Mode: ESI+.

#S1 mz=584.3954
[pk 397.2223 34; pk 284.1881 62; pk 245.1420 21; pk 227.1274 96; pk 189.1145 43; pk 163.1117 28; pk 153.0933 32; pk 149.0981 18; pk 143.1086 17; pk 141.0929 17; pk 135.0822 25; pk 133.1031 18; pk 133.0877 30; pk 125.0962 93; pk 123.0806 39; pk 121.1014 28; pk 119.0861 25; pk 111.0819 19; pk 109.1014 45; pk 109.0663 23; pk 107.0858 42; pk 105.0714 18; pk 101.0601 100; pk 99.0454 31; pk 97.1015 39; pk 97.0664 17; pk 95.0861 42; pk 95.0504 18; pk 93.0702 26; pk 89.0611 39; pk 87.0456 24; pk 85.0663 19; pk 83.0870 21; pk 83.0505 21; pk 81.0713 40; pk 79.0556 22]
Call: Small ions: 163.1117 C11H15O+, 125.0962 C8H13O+, 123.0806 C8H11O+, 121.1014 C9H13+, 119.0861 C9H11+, 109.1014 C8H13+, 107.0858 C8H11+, 101.0601 C5H9O2+, 97.1015 C7H13+, 95.0861 C7H11+, 93.0702 C7H9+. No confident formula. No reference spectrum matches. RT = 5.0 min

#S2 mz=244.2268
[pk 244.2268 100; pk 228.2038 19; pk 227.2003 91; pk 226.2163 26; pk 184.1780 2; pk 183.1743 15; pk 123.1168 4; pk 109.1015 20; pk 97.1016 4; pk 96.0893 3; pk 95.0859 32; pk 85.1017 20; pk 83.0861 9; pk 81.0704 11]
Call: [M+H]+ of C14H29NO2; a weak lead is N-lauroylethanolamine, CCCCCCCCCCCC(=O)NCCO or something close to it. Likely class: Organonitrogen compounds. RT = 5.0 min.
Chance of each structure for C14H29NO2 [M+H]+: N-lauroylethanolamine, CCCCCCCCCCCC(=O)NCCO: 0.52; N-(3-hydroxypropyl)undecanamide, CCCCCCCCCCC(=O)NCCCO: 0.11; 2-aminoethyl dodecanoate, CCCCCCCCCCCC(=O)OCCN: 0.05; something else: 0.32
Annotated peaks: 81.0704: C6H9+ (C8H21NO2 lost); 83.0861: C6H11+ (C8H19NO2 lost); 85.1017: C6H13+ (C8H17NO2 lost); 95.0859: C7H11+ (C7H19NO2 lost); 97.1016: C7H13+ (C7H17NO2 lost); 109.1015: C8H13+ (C6H17NO2 lost); 123.1168: C9H15+ (C5H15NO2 lost); 183.1743: C12H23O+ (C2H7NO lost); 226.2163: C14H28NO+ (H2O lost); 227.2003: C14H27O2+ (NH3 lost); 244.2268: C14H30NO2+ (precursor)

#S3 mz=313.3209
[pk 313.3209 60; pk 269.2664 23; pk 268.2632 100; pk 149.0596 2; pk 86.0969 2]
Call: [M+H]+ of C19H40N2O; probably N-[3-(dimethylamino)propyl]tetradecanamide, CCCCCCCCCCCCCC(=O)NCCCN(C)C or a near isomer. Likely class: Fatty Acyls. RT = 5.0 min.
Chance of each structure for C19H40N2O [M+H]+: N-[3-(dimethylamino)propyl]tetradecanamide, CCCCCCCCCCCCCC(=O)NCCCN(C)C: 0.81; something else: 0.19
Annotated peaks: 268.2632: C17H34NO+ (C2H7N lost); 313.3209: C19H41N2O+ (precursor)

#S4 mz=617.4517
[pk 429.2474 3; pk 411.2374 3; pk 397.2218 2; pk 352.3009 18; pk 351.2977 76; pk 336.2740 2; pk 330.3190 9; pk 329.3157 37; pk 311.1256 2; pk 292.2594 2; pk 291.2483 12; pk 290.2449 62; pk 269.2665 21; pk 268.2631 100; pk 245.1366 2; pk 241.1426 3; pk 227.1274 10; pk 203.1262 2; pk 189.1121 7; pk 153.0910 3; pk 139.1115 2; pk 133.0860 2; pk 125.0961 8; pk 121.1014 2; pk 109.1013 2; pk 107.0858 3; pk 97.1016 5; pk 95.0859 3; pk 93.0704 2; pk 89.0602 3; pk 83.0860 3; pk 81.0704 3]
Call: Small ions: 125.0961 C8H13O+, 97.1016 C7H13+. No confident formula. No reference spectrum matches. RT = 5.0 min

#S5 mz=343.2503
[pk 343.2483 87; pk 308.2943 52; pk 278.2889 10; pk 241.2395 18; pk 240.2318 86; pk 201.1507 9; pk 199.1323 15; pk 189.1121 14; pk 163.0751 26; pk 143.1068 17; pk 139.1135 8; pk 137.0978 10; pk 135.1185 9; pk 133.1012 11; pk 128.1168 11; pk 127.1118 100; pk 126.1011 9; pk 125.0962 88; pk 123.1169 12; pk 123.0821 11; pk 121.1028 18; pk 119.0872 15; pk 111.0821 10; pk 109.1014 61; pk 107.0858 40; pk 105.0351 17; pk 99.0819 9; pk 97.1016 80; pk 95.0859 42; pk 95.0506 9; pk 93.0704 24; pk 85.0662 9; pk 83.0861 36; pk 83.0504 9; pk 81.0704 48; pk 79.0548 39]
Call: Small ions: 143.1068 C8H15O2+, 133.1012 C10H13+, 127.1118 C8H15O+, 125.0962 C8H13O+, 123.1169 C9H15+, 109.1014 C8H13+, 107.0858 C8H11+, 97.1016 C7H13+, 95.0859 C7H11+, 93.0704 C7H9+, 83.0861 C6H11+, 81.0704 C6H9+, 79.0548 C6H7+. No confident formula. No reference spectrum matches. RT = 5.0 min

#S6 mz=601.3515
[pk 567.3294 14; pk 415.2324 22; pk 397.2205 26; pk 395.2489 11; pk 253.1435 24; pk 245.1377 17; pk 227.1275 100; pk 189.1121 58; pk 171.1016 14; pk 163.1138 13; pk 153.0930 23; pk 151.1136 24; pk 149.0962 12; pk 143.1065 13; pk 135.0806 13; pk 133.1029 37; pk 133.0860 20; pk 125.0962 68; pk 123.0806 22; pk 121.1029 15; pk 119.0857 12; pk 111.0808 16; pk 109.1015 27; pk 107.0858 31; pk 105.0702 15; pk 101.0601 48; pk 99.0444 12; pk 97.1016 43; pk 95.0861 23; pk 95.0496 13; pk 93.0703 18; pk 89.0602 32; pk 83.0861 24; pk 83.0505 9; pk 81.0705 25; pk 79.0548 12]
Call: Best ion formula, uncertain: C38H49O6+. This ion alone may not settle the call. RT = 5.0 min.
Annotated peaks: 79.0548: C6H7+; 81.0705: C6H9+; 83.0861: C6H11+; 93.0703: C7H9+; 95.0496: C6H7O+; 95.0861: C7H11+; 97.1016: C7H13+; 99.0444: C5H7O2+; 101.0601: C5H9O2+; 105.0702: C8H9+; 107.0858: C8H11+; 109.1015: C8H13+; 111.0808: C7H11O+; 119.0857: C9H11+; 123.0806: C8H11O+; 125.0962: C8H13O+; 135.0806: C9H11O+; 143.1065: C8H15O2+; 149.0962: C10H13O+; 171.1016: C9H15O3+; 189.1121: C9H17O4+; 227.1275: C12H19O4+; 245.1377: C12H21O5+; 253.1435: C14H21O4+

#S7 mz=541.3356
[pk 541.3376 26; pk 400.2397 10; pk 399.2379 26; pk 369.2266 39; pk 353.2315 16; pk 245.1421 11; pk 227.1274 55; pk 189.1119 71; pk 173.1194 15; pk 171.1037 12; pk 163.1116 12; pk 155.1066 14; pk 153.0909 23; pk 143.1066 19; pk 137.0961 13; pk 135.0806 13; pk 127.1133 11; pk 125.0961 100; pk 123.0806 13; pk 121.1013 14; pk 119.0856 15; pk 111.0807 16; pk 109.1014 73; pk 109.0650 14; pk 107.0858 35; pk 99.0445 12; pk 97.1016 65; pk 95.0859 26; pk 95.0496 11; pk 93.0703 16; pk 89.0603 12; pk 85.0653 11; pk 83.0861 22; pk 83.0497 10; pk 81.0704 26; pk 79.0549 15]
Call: Small ions: 155.1066 C9H15O2+, 137.0961 C9H13O+, 135.0806 C9H11O+, 125.0961 C8H13O+, 123.0806 C8H11O+, 121.1013 C9H13+, 119.0856 C9H11+, 111.0807 C7H11O+, 109.1014 C8H13+, 109.0650 C7H9O+, 107.0858 C8H11+, 99.0445 C5H7O2+, 97.1016 C7H13+, 95.0859 C7H11+, 95.0496 C6H7O+, 93.0703 C7H9+, 89.0603 C4H9O2+, 85.0653 C5H9O+, 83.0861 C6H11+, 83.0497 C5H7O+, 81.0704 C6H9+, 79.0549 C6H7+. Tentative formulas, best first: C29H49O9+, score 0.46. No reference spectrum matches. RT = 5.0 min

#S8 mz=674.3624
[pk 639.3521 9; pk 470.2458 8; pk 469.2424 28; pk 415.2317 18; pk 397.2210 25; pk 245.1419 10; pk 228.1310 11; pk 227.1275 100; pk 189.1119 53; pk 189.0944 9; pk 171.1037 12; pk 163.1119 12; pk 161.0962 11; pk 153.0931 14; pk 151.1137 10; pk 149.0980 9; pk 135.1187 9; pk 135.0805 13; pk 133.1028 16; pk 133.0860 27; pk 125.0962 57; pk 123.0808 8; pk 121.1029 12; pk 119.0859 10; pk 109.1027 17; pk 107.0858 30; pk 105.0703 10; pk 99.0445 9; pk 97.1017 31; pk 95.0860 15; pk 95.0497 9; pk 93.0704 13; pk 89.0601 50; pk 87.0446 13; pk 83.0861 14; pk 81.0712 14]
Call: Small ions: 163.1119 C11H15O+, 135.0805 C9H11O+, 133.0860 C6H13O3+, 125.0962 C8H13O+, 123.0808 C8H11O+, 119.0859 C9H11+, 107.0858 C8H11+, 105.0703 C8H9+, 99.0445 C5H7O2+, 97.1017 C7H13+, 95.0860 C7H11+, 95.0497 C6H7O+, 93.0704 C7H9+, 89.0601 C4H9O2+, 87.0446 C4H7O2+, 83.0861 C6H11+. Commonly read as 133.0860 (polyethylene glycol unit), 89.0601 (polyethylene glycol unit), though other structures fit. No confident formula. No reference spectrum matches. RT = 5.0 min

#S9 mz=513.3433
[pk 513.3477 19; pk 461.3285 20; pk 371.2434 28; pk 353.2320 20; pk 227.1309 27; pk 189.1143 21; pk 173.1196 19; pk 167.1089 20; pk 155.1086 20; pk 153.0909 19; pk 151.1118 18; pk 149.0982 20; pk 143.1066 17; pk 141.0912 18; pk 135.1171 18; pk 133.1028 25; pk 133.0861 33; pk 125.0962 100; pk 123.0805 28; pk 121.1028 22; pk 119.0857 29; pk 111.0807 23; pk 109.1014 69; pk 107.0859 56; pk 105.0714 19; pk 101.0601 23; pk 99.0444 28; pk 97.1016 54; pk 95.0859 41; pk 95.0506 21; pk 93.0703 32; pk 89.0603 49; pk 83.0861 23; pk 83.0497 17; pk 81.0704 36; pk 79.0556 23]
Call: Small ions: 151.1118 C10H15O+, 141.0912 C8H13O2+, 135.1171 C10H15+, 133.0861 C6H13O3+, 125.0962 C8H13O+, 123.0805 C8H11O+, 119.0857 C9H11+, 111.0807 C7H11O+, 109.1014 C8H13+, 107.0859 C8H11+, 101.0601 C5H9O2+, 99.0444 C5H7O2+, 97.1016 C7H13+, 95.0859 C7H11+, 93.0703 C7H9+, 89.0603 C4H9O2+, 83.0861 C6H11+, 83.0497 C5H7O+, 81.0704 C6H9+. Commonly read as 133.0861 (polyethylene glycol unit), 89.0603 (polyethylene glycol unit), though other structures fit. No confident formula. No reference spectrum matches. RT = 5.0 min

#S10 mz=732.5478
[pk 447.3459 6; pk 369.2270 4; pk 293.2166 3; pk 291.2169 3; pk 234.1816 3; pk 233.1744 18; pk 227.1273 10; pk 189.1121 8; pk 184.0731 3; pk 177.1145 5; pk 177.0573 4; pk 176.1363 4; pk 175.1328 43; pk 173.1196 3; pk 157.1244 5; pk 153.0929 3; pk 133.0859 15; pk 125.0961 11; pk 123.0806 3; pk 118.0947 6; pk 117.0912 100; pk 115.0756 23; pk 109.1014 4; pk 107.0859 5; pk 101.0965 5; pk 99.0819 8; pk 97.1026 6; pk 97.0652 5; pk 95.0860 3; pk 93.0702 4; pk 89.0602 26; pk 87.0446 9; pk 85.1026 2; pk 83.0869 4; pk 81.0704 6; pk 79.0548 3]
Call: [M+NH4]+ of C36H74O13; best candidate, uncertain: PPG (12), CC(O)COC(C)COC(C)COC(C)COC(C)COC(C)COC(C)COC(C)COC(C)COC(C)COC(C)COC(C)CO. Likely class: Organooxygen compounds. RT = 5.0 min.
Chance of each structure for C36H74O13 [M+NH4]+: PPG (12), CC(O)COC(C)COC(C)COC(C)COC(C)COC(C)COC(C)COC(C)COC(C)COC(C)COC(C)COC(C)CO: 0.69; OCCCOCCCOCCCOCCCOCCCOCCCOCCCOCCCOCCCOCCCOCCCOCCCO: 0.05; something else: 0.26
Annotated peaks: 81.0704: C6H9+; 87.0446: C4H7O2+; 89.0602: C4H9O2+; 97.0652: C6H9O+; 101.0965: C6H13O+; 107.0859: C8H11+; 109.1014: C8H13+; 115.0756: C6H11O2+; 117.0912: C6H13O2+; 125.0961: C8H13O+; 133.0859: C6H13O3+; 175.1328: C9H19O3+; 189.1121: C9H17O4+; 227.1273: C12H19O4+; 233.1744: C12H25O4+

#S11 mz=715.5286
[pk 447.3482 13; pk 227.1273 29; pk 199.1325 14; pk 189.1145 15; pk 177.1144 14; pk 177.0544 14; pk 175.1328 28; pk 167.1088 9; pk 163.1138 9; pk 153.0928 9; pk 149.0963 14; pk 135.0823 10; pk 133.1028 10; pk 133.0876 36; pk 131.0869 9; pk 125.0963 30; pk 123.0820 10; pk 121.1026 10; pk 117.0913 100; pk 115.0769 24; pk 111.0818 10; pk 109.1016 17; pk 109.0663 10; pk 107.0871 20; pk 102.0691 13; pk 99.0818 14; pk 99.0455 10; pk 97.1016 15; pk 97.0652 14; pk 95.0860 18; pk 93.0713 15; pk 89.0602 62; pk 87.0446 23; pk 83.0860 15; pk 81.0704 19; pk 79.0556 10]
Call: Small ions: 149.0963 C10H13O+, 125.0963 C8H13O+, 117.0913 C6H13O2+, 109.1016 C8H13+, 97.1016 C7H13+, 97.0652 C6H9O+, 95.0860 C7H11+, 89.0602 C4H9O2+, 87.0446 C4H7O2+, 83.0860 C6H11+, 81.0704 C6H9+. Commonly read as 89.0602 (polyethylene glycol unit), though other structures fit. No confident formula. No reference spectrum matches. RT = 5.0 min

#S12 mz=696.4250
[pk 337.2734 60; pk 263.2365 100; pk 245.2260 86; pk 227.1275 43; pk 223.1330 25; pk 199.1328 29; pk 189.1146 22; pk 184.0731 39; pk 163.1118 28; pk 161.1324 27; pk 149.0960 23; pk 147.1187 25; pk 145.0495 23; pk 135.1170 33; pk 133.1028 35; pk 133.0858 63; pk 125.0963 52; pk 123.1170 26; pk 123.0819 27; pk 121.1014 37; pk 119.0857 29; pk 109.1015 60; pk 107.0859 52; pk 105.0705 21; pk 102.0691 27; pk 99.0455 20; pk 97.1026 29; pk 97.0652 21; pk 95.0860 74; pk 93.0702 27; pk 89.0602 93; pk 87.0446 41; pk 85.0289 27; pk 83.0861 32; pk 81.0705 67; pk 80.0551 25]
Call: Small ions: 163.1118 C11H15O+, 161.1324 C12H17+, 149.0960 C10H13O+, 135.1170 C10H15+, 133.0858 C6H13O3+, 125.0963 C8H13O+, 123.1170 C9H15+, 121.1014 C9H13+, 119.0857 C9H11+, 109.1015 C8H13+, 107.0859 C8H11+, 105.0705 C8H9+, 97.0652 C6H9O+, 95.0860 C7H11+, 93.0702 C7H9+, 89.0602 C4H9O2+, 87.0446 C4H7O2+, 85.0289 C4H5O2+, 83.0861 C6H11+, 81.0705 C6H9+. Commonly read as 133.0858 (polyethylene glycol unit), 89.0602 (polyethylene glycol unit), though other structures fit. No confident formula. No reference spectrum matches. RT = 5.0 min

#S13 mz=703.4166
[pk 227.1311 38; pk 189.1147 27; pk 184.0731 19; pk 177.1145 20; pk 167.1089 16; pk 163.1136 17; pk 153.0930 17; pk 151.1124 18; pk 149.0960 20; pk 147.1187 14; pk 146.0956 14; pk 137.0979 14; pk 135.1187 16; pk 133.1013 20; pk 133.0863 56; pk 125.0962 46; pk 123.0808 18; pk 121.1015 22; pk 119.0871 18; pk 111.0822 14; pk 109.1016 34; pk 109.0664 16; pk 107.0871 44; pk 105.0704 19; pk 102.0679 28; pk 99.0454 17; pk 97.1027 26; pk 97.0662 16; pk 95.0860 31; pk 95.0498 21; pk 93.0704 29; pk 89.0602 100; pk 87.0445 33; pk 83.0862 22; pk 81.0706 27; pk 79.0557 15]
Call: Small ions: 151.1124 C10H15O+, 149.0960 C10H13O+, 133.1013 C10H13+, 133.0863 C6H13O3+, 125.0962 C8H13O+, 123.0808 C8H11O+, 121.1015 C9H13+, 109.1016 C8H13+, 105.0704 C8H9+, 95.0860 C7H11+, 95.0498 C6H7O+, 93.0704 C7H9+, 89.0602 C4H9O2+, 87.0445 C4H7O2+, 83.0862 C6H11+, 81.0706 C6H9+. Commonly read as 133.0863 (polyethylene glycol unit), 89.0602 (polyethylene glycol unit), though other structures fit. Tentative formulas, best first: C38H59N2O10+, score 0.14. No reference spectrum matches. RT = 5.0 min

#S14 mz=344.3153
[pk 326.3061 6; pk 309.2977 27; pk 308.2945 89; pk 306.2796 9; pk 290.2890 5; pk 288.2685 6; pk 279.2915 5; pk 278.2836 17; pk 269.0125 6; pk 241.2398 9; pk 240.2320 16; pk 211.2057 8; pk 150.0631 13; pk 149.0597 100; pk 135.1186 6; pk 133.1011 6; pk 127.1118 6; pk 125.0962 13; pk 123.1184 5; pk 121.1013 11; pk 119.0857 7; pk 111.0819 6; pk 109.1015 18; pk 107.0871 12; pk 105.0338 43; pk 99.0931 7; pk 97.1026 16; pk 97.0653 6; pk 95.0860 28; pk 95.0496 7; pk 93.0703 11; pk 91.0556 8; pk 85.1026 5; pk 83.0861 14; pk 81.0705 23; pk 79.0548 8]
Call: Ion C20H42NO3+, likely [M+H]+ of C20H41NO3; structure open. RT = 5.0 min.
Annotated peaks: 79.0548: C6H7+; 81.0705: C6H9+; 83.0861: C6H11+; 93.0703: C7H9+; 95.0496: C6H7O+; 95.0860: C7H11+; 97.0653: C6H9O+; 109.1015: C8H13+; 119.0857: C9H11+; 121.1013: C9H13+; 125.0962: C8H13O+; 127.1118: C8H15O+; 133.1011: C10H13+; 211.2057: C14H27O+ (C6H15NO2 lost); 240.2320: C15H30NO+ (C5H12O2 lost); 278.2836: C19H36N+ (CH6O3 lost); 308.2945: C20H38NO+ (2 H2O lost); 326.3061: C20H40NO2+ (H2O lost)

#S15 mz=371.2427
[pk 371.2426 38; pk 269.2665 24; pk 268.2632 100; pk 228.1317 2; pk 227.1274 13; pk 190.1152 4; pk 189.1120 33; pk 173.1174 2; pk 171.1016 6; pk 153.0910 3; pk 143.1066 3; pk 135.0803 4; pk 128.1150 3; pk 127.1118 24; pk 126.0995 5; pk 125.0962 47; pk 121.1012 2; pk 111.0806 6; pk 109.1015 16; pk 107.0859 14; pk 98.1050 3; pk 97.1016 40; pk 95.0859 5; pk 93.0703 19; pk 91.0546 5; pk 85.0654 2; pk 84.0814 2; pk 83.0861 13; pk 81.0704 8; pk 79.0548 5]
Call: Ion C20H35O6+, likely [M+H]+ of C20H34O6; structure open. RT = 5.0 min.
Annotated peaks: 79.0548: C6H7+; 81.0704: C6H9+; 83.0861: C6H11+; 91.0546: C7H7+; 93.0703: C7H9+; 95.0859: C7H11+; 97.1016: C7H13+; 107.0859: C8H11+; 109.1015: C8H13+; 111.0806: C7H11O+; 125.0962: C8H13O+; 127.1118: C8H15O+; 135.0803: C9H11O+; 171.1016: C9H15O3+; 189.1120: C9H17O4+ (C11H18O2 lost); 227.1274: C12H19O4+ (C8H16O2 lost); 371.2426: C20H35O6+ (precursor)

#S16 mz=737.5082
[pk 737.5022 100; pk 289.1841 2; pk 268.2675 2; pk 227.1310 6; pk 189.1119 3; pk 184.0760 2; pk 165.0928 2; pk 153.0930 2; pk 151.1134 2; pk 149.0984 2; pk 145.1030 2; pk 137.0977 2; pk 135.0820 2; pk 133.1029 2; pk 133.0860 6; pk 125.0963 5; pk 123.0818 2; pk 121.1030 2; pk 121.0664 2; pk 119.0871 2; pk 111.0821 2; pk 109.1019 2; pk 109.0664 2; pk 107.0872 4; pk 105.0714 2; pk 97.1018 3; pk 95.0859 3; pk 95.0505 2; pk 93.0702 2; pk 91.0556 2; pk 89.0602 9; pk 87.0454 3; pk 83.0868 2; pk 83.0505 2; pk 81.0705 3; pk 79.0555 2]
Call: Small ions: 133.0860 C6H13O3+, 125.0963 C8H13O+, 109.1019 C8H13+, 97.1018 C7H13+, 95.0859 C7H11+, 93.0702 C7H9+, 89.0602 C4H9O2+, 81.0705 C6H9+. Commonly read as 133.0860 (polyethylene glycol unit), 89.0602 (polyethylene glycol unit), though other structures fit. No confident formula. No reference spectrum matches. RT = 5.0 min

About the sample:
Listed for the study as a whole: Homo sapiens, environmental samples
Instrument: Orbitrap (Q-Exactive)
Study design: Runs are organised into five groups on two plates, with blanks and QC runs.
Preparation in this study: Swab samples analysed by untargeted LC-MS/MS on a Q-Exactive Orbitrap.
Material: swab
